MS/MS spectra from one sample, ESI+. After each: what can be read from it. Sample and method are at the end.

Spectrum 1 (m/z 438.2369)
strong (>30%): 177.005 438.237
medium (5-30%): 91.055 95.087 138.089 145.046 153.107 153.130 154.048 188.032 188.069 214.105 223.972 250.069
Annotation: Low-mass fragments fit 95.087 C7H11+. No confident formula. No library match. Eluted at 2.0 min.

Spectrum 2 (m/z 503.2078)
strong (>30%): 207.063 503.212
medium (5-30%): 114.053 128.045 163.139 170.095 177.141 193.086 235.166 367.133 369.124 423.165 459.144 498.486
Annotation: The ion is C21H36NaO12+. This ion alone may not settle the call. Eluted at 2.1 min.

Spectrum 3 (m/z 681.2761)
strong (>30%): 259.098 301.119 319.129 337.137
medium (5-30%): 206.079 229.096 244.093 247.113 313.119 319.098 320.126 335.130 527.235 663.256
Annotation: Fragments: 663.256 C33H43O14+, 319.129 C21H19O3+, 319.098 C20H15O4+, 313.119 C22H17O2+, 301.119 C21H17O2+, 259.098 C15H15O4+. Ion formula probably C33H45O15+. Eluted at 2.4 min.

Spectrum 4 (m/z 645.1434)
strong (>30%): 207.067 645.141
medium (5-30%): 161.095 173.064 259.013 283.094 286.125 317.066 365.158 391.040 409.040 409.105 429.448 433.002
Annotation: Ion formula probably C28H30NaO16+. This scan alone may not settle the call. Eluted at 3.0 min.

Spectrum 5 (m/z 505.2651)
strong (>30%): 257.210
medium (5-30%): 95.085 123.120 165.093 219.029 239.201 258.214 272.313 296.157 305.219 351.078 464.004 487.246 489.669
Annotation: Ion formula probably C24H41O11+. This scan alone may not settle the call. Eluted at 3.0 min.

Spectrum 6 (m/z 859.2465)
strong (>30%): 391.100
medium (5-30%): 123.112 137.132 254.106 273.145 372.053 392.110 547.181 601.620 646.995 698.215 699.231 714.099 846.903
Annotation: Ion formula probably C37H47O23+. This scan alone may not settle the call. Eluted at 3.3 min.

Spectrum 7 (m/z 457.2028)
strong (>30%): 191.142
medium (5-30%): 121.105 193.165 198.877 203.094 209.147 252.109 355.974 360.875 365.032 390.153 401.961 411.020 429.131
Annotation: Ion formula probably C22H33O10+. This scan alone may not settle the call. Eluted at 3.3 min.

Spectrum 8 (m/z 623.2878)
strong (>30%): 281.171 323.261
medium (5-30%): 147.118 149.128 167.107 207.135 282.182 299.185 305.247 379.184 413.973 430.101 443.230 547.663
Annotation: Precursor loses C12H20O10 to 299.185. No confident formula. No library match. Eluted at 3.6 min.

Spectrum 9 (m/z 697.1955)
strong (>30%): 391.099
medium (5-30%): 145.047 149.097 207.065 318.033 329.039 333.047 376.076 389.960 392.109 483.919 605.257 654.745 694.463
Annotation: Ion formula probably C31H37O18+. Eluted at 3.8 min.

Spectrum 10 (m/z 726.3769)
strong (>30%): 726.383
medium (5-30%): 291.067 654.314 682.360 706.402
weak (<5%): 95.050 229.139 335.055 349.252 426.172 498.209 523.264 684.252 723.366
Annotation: Ion C34H53N7NaO9+, likely [M+Na]+ of C34H53N7O9; structure open. This scan alone may not settle the call. Eluted at 4.4 min.

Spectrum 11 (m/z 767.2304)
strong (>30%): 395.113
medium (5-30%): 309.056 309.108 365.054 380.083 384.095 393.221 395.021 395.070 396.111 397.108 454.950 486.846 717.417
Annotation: Ion formula probably C40H40NaO14+. Eluted at 4.9 min.

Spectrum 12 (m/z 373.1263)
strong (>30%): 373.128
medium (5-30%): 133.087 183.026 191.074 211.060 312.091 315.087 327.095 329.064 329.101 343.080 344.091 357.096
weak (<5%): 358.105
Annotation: Peaks explained: 343.080 C18H15O7+, 329.101 C18H17O6+, 211.060 C10H11O5+. [M+H]+ of C20H20O7; a weak lead is Sinensetin, COc1ccc(-c2cc(=O)c3c(OC)c(OC)c(OC)cc3o2)cc1OC or something close to it. Eluted at 4.9 min.

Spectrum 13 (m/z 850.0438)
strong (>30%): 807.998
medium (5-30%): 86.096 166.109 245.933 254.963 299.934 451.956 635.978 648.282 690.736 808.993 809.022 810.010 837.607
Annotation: Precursor loses C3H6 to 807.998. Low-mass fragments fit 86.096 C5H12N+. No confident formula. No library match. Eluted at 5.2 min.

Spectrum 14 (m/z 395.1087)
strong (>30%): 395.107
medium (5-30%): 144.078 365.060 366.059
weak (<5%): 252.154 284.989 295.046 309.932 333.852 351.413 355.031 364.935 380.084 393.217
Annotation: The ion is C20H20NaO7+. This scan alone may not settle the call. Eluted at 5.7 min.

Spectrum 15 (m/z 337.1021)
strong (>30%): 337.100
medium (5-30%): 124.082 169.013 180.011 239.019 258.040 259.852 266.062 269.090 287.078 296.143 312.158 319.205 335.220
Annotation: Ion formula probably C18H18NaO5+. This ion alone may not settle the call. Eluted at 6.4 min.

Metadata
Source: Citrus sinensis
MS platform: maXis 4G
Study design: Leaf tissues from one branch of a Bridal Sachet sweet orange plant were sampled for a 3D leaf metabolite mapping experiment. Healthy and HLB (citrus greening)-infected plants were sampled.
Material: leaf
Extract: ethanol (100%)
Project: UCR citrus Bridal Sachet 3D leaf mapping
Tags: citrus, orange, HLB, greening, leaf
